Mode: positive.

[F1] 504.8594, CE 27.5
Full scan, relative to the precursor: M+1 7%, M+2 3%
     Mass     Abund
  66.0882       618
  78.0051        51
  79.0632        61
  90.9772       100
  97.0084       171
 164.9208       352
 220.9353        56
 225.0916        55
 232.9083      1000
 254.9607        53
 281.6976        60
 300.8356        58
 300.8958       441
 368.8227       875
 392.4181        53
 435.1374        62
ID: Likely inorganic or metal-containing ion. Retention time: 33.2 min.

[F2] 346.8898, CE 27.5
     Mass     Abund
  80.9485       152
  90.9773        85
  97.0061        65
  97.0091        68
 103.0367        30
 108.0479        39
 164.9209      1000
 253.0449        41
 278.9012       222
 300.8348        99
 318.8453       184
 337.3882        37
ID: Likely inorganic or metal-containing ion. The spectrum may be mixed. Retention time: 33.2 min.

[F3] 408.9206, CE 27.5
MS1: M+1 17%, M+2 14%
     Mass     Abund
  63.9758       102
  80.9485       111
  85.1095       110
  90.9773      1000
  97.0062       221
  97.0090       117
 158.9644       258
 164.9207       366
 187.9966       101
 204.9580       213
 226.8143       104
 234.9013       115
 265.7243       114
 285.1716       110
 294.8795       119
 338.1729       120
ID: Likely inorganic or metal-containing ion. Retention time: 33.3 min.

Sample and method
Species: Homo sapiens
Mass spectrometer: Thermo Q Exactive Orbitrap
Sample: treatment: adipogenic differentiation cocktail; time: day 6; strain: TERT-hWA; material: Adipocyte spheroids; extract: hexane phase; method: hexane phase; reversed phase C18; positive mode
Study: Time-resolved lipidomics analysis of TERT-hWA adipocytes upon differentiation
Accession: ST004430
